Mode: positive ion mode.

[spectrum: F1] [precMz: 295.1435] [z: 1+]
136.076	1.3 [C8H10NO+]
137.060	11.7 [C8H9O2+]
158.084	1.2
159.092	4.4 [C10H11N2+]
171.091	2.5 [C11H11N2+]
193.089	1.3
203.094	2.3 [C12H13NO2+•]
204.081	2.4 [C15H10N+]
211.976	1.0
220.076	1.8 [C15H10NO+]
221.083	2.5 [C15H11NO+•]
227.029	0.9
231.112	2.5 [C13H15N2O2+]
232.075	4.0 [C16H10NO+]
234.090	0.8 [C16H12NO+]
249.078	15.2 [C16H11NO2+•]
254.119	0.8 [C16H16NO2+]
263.116	1.0 [C17H15N2O+]
264.101	3.1 [C17H14NO2+]
279.112	0.8 [C17H15N2O2+]
280.120	6.8 [C17H16N2O2+•]
295.143	100.0 [precursor]
Annotation: Likely formula C18H18N2O2 ([M+H]+, ion C18H19N2O2+). Confidence 0.78. Retention time: 87 s.

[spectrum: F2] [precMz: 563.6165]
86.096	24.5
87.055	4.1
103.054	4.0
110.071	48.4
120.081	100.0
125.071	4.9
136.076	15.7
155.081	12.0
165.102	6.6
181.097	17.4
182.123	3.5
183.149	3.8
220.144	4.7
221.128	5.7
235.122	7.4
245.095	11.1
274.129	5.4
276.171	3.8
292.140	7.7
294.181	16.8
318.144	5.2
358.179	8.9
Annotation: Fragments with one fitting formula: 136.076 C8H10NO+, 120.081 C8H10N+, 110.071 C5H8N3+, 86.096 C5H12N+. Possible markers: 136.076 (tyrosine immonium), 120.081 (phenylalanine immonium), 110.071 (histidine immonium). Retention time: 134 s.

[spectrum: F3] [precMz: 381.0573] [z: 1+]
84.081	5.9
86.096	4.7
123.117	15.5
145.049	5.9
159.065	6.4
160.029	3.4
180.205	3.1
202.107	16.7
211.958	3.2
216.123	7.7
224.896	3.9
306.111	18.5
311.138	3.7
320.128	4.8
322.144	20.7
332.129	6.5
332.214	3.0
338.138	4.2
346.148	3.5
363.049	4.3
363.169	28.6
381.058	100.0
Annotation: Fragments with one fitting formula: 123.117 C9H15+, 86.096 C5H12N+, 84.081 C5H10N+. Possible markers: 86.096 (leucine or isoleucine immonium), 84.081 (lysine or pipecolate immonium). Retention time: 172 s.

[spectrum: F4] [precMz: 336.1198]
81.070	9.4 [C6H9+]
84.081	16.2 [C5H10N+]
102.091	28.2 [C5H12NO+]
123.117	22.6 [C9H15+]
145.049	5.7 [C6H9O4+]
154.908	4.3
170.048	5.0
171.125	7.1
202.108	39.8
295.092	6.5
336.120	100.0 [precursor]
Annotation: The ion is C18H19NNaO4+. This ion alone may not settle the call. Confidence 0.98. Retention time: 175 s.

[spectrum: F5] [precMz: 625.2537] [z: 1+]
91.054	2.1
93.070	4.9 [C7H9+]
103.054	3.1
121.065	73.0 [C8H9O+]
164.070	8.5 [C9H10NO2+]
201.054	100.0 [C12H9O3+]
233.060	2.4
237.091	4.2 [C16H13O2+]
244.061	3.8
247.074	2.6
263.070	2.5
265.085	22.7 [C17H13O3+]
282.088	28.4 [C17H14O4+•]
291.065	14.8 [C18H11O4+]
297.111	30.8 [C18H17O4+]
323.091	75.4 [C19H15O5+]
364.117	14.7 [C21H18NO5+]
368.112	2.0
460.175	50.1 [C27H26NO6+]
488.170	68.7 [C28H26NO7+]
Annotation: [M+H]+ of C36H36N2O8; a weak lead is Cannabisin D, COc1cc(C2c3cc(O)c(OC)cc3C=C(C(=O)NCCc3ccc(O)cc3)C2C(=O)NCCc2ccc(O)cc2)ccc1O or something close to it. Confidence 0.52. Retention time: 190 s.
Candidates for C36H36N2O8 [M+H]+, with the chance of each: 0.32 Cannabisin D, COc1cc(C2c3cc(O)c(OC)cc3C=C(C(=O)NCCc3ccc(O)cc3)C2C(=O)NCCc2ccc(O)cc2)ccc1O | 0.08 COc1cc(C2c3cc(O)c(OC)cc3C(=CC(=O)NCCc3ccc(O)cc3)C2C(=O)NCCc2ccc(O)cc2)ccc1O | 0.06 Grossamide or its isomer, COc1cc(C2Oc3c(OC)cc(C=CC(=O)NCCc4ccc(O)cc4)cc3C2C(=O)NCCc2ccc(O)cc2)ccc1O | 0.03 Heliotropamide, COc1cc(C=C2C(=O)N(CCc3ccc(O)cc3)C(c3ccc(O)c(OC)c3)C2C(=O)NCCc2ccc(O)cc2)ccc1O | 0.03 COc1cc(C=C(C(=O)NCCc2ccc(O)cc2)C(=Cc2ccc(O)c(OC)c2)C(=O)NCCc2ccc(O)cc2)ccc1O | 0.48 not listed

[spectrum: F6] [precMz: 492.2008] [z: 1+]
121.065	72.3 [C8H9O+]
137.060	76.5 [C8H9O2+]
161.059	8.9 [C10H9O2+]
177.054	10.9 [C10H9O3+]
201.054	59.7 [C12H9O3+]
213.054	8.3 [C13H9O3+]
233.059	7.9 [C16H9O2+]
249.091	11.9 [C17H13O2+]
265.085	26.3 [C17H13O3+]
277.085	33.0 [C18H13O3+]
279.101	8.0 [C18H15O3+]
290.057	27.0 [C18H10O4+•]
292.073	10.7 [C18H12O4+•]
293.080	34.3 [C18H13O4+]
305.080	75.0 [C19H13O4+]
307.095	56.2 [C19H15O4+]
319.097	7.4 [C20H15O4+]
322.084	8.1
325.106	100.0 [C19H17O5+]
337.106	67.3 [C20H17O5+]
462.191	38.3 [C27H28NO6+]
492.202	22.7 [precursor]
Annotation: Tentatively COc1cc(C2Oc3c(OC)cc(C=CC(=O)NCCc4ccc(O)cc4)cc3C2CO)ccc1O (C28H29NO7, [M+H]+). Confidence 0.54. Retention time: 196 s.
Candidates for C28H29NO7 [M+H]+, with the chance of each: 0.54 COc1cc(C2Oc3c(OC)cc(C=CC(=O)NCCc4ccc(O)cc4)cc3C2CO)ccc1O | 0.46 not listed

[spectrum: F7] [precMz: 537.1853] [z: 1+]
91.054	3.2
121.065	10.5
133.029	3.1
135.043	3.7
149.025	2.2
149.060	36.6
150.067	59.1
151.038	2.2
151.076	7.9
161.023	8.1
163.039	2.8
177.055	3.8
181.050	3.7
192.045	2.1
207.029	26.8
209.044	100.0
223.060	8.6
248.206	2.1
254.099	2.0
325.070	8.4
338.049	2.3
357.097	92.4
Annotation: Fragments with one fitting formula: 151.076 C9H11O2+, 121.065 C8H9O+. Candidate ion formulas, none certain: C28H29N2O9+ 0.11. Retention time: 200 s.

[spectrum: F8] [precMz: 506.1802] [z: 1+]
120.057	11.4 [C8H8O+•]
121.065	8.9 [C8H9O+]
133.064	2.0
263.070	11.2 [C17H11O3+]
291.064	18.3 [C18H11O4+]
293.080	2.2
305.080	2.1
307.096	4.3 [C19H15O4+]
308.067	2.5
319.060	72.5 [C19H11O5+]
320.068	4.6
321.040	2.1
321.074	12.0 [C19H13O5+]
323.091	4.2 [C19H15O5+]
333.076	5.2 [C20H13O5+]
339.086	22.0 [C19H15O6+]
351.086	100.0 [C20H15O6+]
353.102	4.8 [C20H17O6+]
506.175	14.6 [precursor]
Annotation: Ion formula probably C28H28NO8+. Confidence 0.82. Retention time: 202 s.

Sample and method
Organism or sample type: Homo sapiens
Acquired on: Q Exactive
Extract: methanol-water (1:1)
Clinical group: no disease reported
Method: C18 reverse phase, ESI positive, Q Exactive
Material: tooth powder
Study: phase2 1000 teeth
Accession: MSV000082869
